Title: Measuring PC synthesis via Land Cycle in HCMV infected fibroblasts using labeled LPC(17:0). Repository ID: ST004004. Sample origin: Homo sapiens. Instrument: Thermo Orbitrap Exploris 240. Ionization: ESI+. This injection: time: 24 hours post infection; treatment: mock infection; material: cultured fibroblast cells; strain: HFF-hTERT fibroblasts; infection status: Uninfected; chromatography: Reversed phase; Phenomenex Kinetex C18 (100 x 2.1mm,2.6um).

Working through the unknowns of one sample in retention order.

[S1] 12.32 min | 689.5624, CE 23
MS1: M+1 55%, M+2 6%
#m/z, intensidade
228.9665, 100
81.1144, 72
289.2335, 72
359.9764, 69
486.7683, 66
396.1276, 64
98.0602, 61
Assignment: Composition C45H78KO2+; not identified further. Another ion of the same compound would help confirm this.

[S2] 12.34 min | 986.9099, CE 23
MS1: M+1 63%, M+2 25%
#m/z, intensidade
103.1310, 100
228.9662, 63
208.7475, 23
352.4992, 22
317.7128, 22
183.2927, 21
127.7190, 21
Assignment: Ion formula probably C63H120NO6+. Much of the strong signal is not assigned to this ion.

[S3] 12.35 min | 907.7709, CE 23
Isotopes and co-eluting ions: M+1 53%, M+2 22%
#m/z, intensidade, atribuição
907.7699, 100, C57H104NaO6+ precursor
625.5153, 5, C39H70NaO4+
603.5342, 1, C39H71O4+
Assignment: Ion formula probably C57H104NaO6+.

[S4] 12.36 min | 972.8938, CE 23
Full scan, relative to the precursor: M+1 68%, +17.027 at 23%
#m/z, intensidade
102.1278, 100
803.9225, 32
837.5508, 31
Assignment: Ion formula probably C62H118NO6+.

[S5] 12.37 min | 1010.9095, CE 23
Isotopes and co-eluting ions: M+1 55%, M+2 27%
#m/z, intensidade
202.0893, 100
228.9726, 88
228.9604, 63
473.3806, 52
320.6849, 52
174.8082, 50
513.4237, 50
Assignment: Ion formula probably C65H120NO6+. Much of the strong signal is not assigned to this ion.

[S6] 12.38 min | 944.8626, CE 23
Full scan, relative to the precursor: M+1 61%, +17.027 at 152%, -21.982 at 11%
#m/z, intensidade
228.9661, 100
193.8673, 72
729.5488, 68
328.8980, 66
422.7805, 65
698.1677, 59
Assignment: Ion formula probably C60H114NO6+. Much of the strong signal is not assigned to this ion.

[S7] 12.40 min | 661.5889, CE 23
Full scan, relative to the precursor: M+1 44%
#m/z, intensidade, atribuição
661.5888, 100, C44H78NaO2+ precursor
293.2451, 28, C17H34NaO2+
369.3511, 4, C27H45+
380.3510, 2, 
133.0862, 2, 
228.9667, 1, 
451.6747, 1, 
508.4748, 1, 
469.5232, 1, 
106.9164, 1, 
631.2366, 1, 
638.8475, 1, 
Assignment: [M+Na]+ of C44H78O2; a weak lead is CCCCCCCCCCCCCCCCC(=O)OC1CCC2(C)C(=CCC3C2CCC2(C)C(C(C)CCCC(C)C)CCC32)C1 or something close to it. Another ion of the same compound would help confirm this.

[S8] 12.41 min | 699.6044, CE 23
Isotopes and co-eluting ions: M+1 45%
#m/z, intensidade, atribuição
699.6035, 100, C47H80NaO2+ precursor
331.2605, 13, C20H36NaO2+
369.3520, 1, C27H45+
Assignment: Lipid CE 20:2 (C47H80O2, [M+Na]+); chains and positions are not fixed.

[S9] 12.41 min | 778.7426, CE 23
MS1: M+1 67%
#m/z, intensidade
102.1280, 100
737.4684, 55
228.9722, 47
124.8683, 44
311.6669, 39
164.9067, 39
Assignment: Ion formula probably C53H96NO2+. Much of the strong signal is not assigned to this ion.

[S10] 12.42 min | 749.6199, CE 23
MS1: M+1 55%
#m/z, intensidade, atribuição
749.6188, 100, C51H82NaO2+ precursor
381.2759, 10, C24H38NaO2+
228.9666, 2, 
202.0894, 2, 
429.1136, 1, 
379.6577, 1, 
276.1797, 1, 
Assignment: A weak lead: CE 24:5, C51H82O2, [M+Na]+. Another ion of the same compound would help confirm this.

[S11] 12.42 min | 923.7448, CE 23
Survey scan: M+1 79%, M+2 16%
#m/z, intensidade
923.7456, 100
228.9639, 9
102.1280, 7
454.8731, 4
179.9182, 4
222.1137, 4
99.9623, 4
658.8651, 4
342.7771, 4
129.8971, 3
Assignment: Composition C57H104KO6+; not identified further. Another ion of the same compound would help confirm this.

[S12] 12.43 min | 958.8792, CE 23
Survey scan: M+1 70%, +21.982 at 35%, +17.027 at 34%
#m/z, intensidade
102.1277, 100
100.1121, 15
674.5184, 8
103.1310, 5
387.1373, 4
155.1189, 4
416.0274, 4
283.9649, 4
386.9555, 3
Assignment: Ion formula probably C61H116NO6+. Class: Glycerolipids.

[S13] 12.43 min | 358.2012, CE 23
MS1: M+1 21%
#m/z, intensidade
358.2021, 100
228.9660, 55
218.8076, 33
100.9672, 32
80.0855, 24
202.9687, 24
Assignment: Ion formula probably C21H28NO4+. This scan alone may not settle the call.

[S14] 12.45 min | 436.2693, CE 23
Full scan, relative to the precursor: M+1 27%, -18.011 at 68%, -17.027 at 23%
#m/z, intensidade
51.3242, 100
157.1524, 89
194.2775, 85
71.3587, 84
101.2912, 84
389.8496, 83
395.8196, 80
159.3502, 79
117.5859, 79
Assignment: Ion formula probably C24H38NO6+. This scan alone may not settle the call. Much of the strong signal is not assigned to this ion.

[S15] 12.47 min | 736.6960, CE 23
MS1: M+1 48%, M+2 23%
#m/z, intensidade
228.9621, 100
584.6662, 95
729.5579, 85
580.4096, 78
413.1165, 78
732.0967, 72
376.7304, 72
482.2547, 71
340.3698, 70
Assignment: Ion formula probably C50H90NO2+. This scan alone may not settle the call. Much of the strong signal is not assigned to this ion.

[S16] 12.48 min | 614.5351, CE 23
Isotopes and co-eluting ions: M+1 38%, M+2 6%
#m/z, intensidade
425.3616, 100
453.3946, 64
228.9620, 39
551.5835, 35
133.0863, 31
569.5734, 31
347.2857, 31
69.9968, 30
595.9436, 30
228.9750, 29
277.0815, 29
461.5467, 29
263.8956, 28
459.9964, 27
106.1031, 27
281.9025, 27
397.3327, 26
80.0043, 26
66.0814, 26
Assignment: Ion C36H72NO6+, likely [M+NH4]+ of C36H68O6; structure open. Much of the strong signal is not assigned to this ion.
